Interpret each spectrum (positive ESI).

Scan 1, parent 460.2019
strong (>30%): 72.081 [C4H10N+] 118.086 [C5H12NO2+]
medium (5-30%): 100.076 [C5H10NO+] 101.060 [C5H9O2+]
Annotation: Best ion formula, uncertain: C17H34NO13+. This ion alone may not settle the call. Estimated probability 0.55. RT 18 s.

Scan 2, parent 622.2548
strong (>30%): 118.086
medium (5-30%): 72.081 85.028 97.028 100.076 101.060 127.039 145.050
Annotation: Tentative formulas, best first: C23H44NO18+ 0.67. Under C23H44NO18+: main product ions: 145.050 C6H9O4+, 127.039 C6H7O3+, 118.086 C5H12NO2+, 101.060 C5H9O2+, 100.076 C5H10NO+, 97.028 C5H5O2+, 85.028 C4H5O2+, 72.081 C4H10N+. RT 18 s.

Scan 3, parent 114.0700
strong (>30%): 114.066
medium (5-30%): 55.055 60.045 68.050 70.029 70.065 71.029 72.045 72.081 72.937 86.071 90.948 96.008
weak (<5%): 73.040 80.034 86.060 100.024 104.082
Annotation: Small ions: 55.055 C4H7+. RT 19 s.

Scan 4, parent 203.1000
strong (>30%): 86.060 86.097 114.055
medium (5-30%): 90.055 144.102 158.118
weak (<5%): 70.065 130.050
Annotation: Small ions: 90.055 C3H8NO2+. RT 23 s.

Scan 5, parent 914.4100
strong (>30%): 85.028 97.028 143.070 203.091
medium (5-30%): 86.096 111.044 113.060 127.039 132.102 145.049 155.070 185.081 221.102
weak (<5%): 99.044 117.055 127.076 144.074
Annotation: Small ions: 155.070 C8H11O3+, 143.070 C7H11O3+, 132.102 C6H14NO2+, 127.039 C6H7O3+, 113.060 C6H9O2+, 111.044 C6H7O2+, 97.028 C5H5O2+, 86.096 C5H12N+, 85.028 C4H5O2+. RT 23 s.

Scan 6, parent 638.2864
strong (>30%): 85.028 [C4H5O2+] 97.028 [C5H5O2+] 143.070 [C7H11O3+]
medium (5-30%): 113.060 [C6H9O2+] 117.055 [C5H9O3+] 127.039 [C6H7O3+] 127.075 [C7H11O2+] 155.070 [C8H11O3+] 185.081 [C9H13O4+] 203.091 [C9H15O5+]
weak (<5%): 59.050 [C3H7O+] 87.044 [C4H7O2+] 99.044 [C5H7O2+] 103.039 [C4H7O3+] 145.049 [C6H9O4+] 221.102 [C9H17O6+]
Annotation: C24H48NO18+; most likely C24H44O18 as [M+NH4]+. No structure assigned. Class: Organooxygen compounds. Estimated probability 0.89. RT 26 s.

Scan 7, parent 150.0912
strong (>30%): 103.054 [C8H7+] 150.091 [C9H12NO+ precursor]
medium (5-30%): 79.054 [C6H7+] 104.058 107.049 [C7H7O+] 108.052 122.019 128.019
weak (<5%): 56.050 [C3H6N+] 80.058 89.060 93.070 [C7H9+] 99.003 100.024 121.065 [C8H9O+] 131.049 133.076 134.096
Annotation: Best ion formula, uncertain: C9H12NO+. Estimated probability 0.78. RT 27 s.

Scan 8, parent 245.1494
strong (>30%): 70.065 [C4H8N+] 84.081 [C5H10N+] 86.096 [C5H12N+] 100.076 [C5H10NO+] 132.065 [C5H10NO3+] 142.032 143.118 [C7H15N2O+] 200.128 [C10H18NO3+] 208.097
medium (5-30%): 72.081 [C4H10N+] 102.037 114.066 116.071 [C5H10NO2+] 124.076 [C7H10NO+] 142.123 [C8H16NO+] 170.027 226.107 245.151 [C11H21N2O4+ precursor]
Annotation: C11H21N2O4+; most likely C11H20N2O4 as [M+H]+. No structure assigned. Class: Carboxylic acids and derivatives. Estimated probability 0.89. RT 28 s.
Possible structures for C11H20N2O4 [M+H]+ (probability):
  CC(C)CC(N)C(=O)N1CC(O)CC1C(=O)O, p=36%
  isoleucyl-hydroxyproline, CCC(C)C(N)C(=O)N1CC(O)CC1C(=O)O, p=19%
  not listed, p=45%

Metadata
Source: Homo sapiens
Instrument: Q Exactive
Preparation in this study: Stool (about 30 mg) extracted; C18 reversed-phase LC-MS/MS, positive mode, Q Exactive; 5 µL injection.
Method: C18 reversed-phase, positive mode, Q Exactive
Material: feces
Clinical group: inflammatory bowel disease
Project: SEED - Hyperbaric
